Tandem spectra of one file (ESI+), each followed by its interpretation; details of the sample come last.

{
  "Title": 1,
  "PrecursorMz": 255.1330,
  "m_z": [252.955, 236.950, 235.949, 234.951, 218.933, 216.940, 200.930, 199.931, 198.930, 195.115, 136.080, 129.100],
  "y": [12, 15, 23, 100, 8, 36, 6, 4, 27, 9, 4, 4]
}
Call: Likely inorganic or metal-containing ion. (p = 0.80). Retention time: 2.1 min.

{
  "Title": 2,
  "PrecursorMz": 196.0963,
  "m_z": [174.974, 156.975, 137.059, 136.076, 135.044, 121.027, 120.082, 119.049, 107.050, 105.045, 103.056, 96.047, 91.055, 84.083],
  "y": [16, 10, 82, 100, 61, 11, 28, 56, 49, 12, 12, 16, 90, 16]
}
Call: Best ion formula, uncertain: C10H14NO3+. The call may need more than this one scan. (p = 0.67). Retention time: 2.7 min.
Chance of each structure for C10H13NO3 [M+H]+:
- Tyrosine methyl ester, COC(=O)C(N)Cc1ccc(O)cc1: 51%
- something else: 49%
Assigned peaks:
- 137.059: C8H9O2+ loss of C2H5NO
- 136.076: C8H10NO+ loss of C2H4O2
- 135.044: C8H7O2+ loss of C2H7NO
- 119.049: C8H7O+ loss of C2H7NO2
- 107.050: C7H7O+ loss of C3H7NO2

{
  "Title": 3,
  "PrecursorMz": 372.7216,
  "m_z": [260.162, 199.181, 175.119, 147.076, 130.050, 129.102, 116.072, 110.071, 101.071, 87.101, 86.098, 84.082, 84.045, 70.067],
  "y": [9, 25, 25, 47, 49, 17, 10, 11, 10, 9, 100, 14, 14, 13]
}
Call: Small ions: 130.050 C5H8NO3+, 129.102 C6H13N2O+, 110.071 C5H8N3+, 101.071 C4H9N2O+, 84.045 C4H6NO+. No confident formula. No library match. Retention time: 3.0 min.

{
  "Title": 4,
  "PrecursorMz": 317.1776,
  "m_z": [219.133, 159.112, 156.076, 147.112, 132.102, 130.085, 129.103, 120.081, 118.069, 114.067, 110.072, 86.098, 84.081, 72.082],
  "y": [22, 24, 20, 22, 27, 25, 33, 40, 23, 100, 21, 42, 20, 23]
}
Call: Small ions: 147.112 C6H15N2O2+, 132.102 C6H14NO2+, 84.081 C5H10N+. No confident formula. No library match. Retention time: 3.3 min.

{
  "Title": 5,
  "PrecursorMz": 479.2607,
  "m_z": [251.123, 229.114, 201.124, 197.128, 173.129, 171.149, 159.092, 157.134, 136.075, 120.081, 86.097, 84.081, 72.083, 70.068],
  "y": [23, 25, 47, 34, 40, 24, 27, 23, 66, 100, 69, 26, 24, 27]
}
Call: Small ions: 173.129 C8H17N2O2+, 171.149 C9H19N2O+, 159.092 C10H11N2+, 157.134 C8H17N2O+, 84.081 C5H10N+. No confident formula. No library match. Retention time: 3.6 min.

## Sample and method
Sample origin: Mus musculus
Instrument: maXis
Preparation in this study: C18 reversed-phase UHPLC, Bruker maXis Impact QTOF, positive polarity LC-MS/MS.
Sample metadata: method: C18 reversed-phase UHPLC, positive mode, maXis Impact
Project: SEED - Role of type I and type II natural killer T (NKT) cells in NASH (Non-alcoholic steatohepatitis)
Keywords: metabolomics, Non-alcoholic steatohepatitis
